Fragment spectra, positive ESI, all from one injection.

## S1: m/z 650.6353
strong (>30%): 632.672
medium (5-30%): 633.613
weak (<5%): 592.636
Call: Best ion formula, uncertain: C42H82NO3+. What was isolated is the M+2 isotope of that ion. Retention 63.9 min.

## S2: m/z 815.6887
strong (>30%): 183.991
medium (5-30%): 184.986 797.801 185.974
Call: Tentatively the lipid SM 42:2;O2 (C47H93N2O6P, [M+H]+). What was isolated is the M+2 isotope of that ion. (p = 0.57). Retention 63.9 min.

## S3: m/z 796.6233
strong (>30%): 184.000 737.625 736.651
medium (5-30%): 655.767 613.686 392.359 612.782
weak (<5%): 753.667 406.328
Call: Best ion formula, uncertain: C46H87NO7P+. This scan alone may not settle the call. Retention 64.6 min.

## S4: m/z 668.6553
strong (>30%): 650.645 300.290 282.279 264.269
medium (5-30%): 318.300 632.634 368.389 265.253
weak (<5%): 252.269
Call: Probably Cer 42:0;O3, C42H85NO4, as [M+H]+. (p = 0.72). Retention 64.7 min.
Peak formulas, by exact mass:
- 650.645 = C42H84NO3+ (H2O lost)
- 632.634 = C42H82NO2+ (2 H2O lost)
- 368.389 = C24H50NO+
- 318.300 = C18H40NO3+
- 300.290 = C18H38NO2+
- 282.279 = C18H36NO+
- 265.253 = C18H33O+
- 264.269 = C18H34N+
- 252.269 = C17H34N+

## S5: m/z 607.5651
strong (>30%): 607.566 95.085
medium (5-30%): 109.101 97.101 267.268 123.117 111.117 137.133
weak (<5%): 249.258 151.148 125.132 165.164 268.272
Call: Composition C39H75O4+; not identified further. Likely class: Glycerolipids. (p = 1.00). Retention 65.2 min.
Peak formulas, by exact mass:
- 607.566 = C39H75O4+ (precursor)
- 267.268 = C18H35O+
- 249.258 = C18H33+
- 165.164 = C12H21+
- 151.148 = C11H19+
- 137.133 = C10H17+
- 125.132 = C9H17+
- 123.117 = C9H15+
- 111.117 = C8H15+
- 109.101 = C8H13+
- 97.101 = C7H13+
- 95.085 = C7H11+

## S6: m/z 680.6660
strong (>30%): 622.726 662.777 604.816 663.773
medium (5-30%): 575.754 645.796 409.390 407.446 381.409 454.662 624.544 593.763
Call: Likely inorganic or metal-containing ion. (p = 0.65). Retention 63.9 min.

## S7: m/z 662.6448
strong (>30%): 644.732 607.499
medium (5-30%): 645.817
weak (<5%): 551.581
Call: Likely inorganic or metal-containing ion. (p = 0.65). Retention 64.8 min.

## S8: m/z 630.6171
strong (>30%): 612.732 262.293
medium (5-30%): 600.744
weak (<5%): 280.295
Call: Best ion formula, uncertain: C42H80NO2+. This scan alone may not settle the call. Some main peaks are unassigned, so the spectrum may be mixed. Retention 64.7 min.

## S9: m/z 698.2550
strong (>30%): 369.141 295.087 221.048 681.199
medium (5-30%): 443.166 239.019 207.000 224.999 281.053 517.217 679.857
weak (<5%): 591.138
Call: Likely siloxane background ion. This scan alone may not settle the call. (p = 0.93). Retention 63.8 min.

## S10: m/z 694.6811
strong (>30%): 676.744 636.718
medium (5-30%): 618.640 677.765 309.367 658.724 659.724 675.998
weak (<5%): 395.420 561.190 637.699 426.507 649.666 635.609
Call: Likely inorganic or metal-containing ion. (p = 0.65). Retention 64.8 min.

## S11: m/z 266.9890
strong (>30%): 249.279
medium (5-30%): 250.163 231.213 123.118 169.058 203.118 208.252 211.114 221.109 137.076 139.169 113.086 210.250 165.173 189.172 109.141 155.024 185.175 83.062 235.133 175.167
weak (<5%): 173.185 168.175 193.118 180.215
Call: Likely inorganic or metal-containing ion. This scan alone may not settle the call. (p = 0.78). Retention 64.6 min.

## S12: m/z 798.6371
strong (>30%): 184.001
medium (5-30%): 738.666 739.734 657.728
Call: Tentatively the lipid PC 38:1 (C46H90NO8P, [M+H-H2O]+). (p = 0.51). Retention 65.1 min.
Peak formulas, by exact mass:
- 184.001 = C3H7NO6P+

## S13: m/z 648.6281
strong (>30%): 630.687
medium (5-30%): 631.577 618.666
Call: Composition C42H82NO3+; not identified further. This scan alone may not settle the call. Some main peaks are unassigned, so the spectrum may be mixed. Retention 64.8 min.

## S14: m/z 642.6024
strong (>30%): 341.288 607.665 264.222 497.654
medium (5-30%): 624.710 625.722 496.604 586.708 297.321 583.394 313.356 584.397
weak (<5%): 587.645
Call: Best ion formula, uncertain: C39H80NO5+. Some main peaks are unassigned, so the spectrum may be mixed. Retention 65.2 min.

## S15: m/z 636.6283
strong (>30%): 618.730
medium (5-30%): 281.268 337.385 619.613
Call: Composition C41H82NO3+; not identified further. This scan alone may not settle the call. Some main peaks are unassigned, so the spectrum may be mixed. Retention 64.8 min.

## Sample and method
Organism: Homo sapiens
MS platform: LTQ Orbitrap Velos
Study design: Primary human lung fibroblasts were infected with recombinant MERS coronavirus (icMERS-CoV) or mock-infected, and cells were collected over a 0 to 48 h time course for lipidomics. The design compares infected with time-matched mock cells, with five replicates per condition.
Treatment: mock infection (no virus)
Time: 48 h
Material: primary lung fibroblasts
Method: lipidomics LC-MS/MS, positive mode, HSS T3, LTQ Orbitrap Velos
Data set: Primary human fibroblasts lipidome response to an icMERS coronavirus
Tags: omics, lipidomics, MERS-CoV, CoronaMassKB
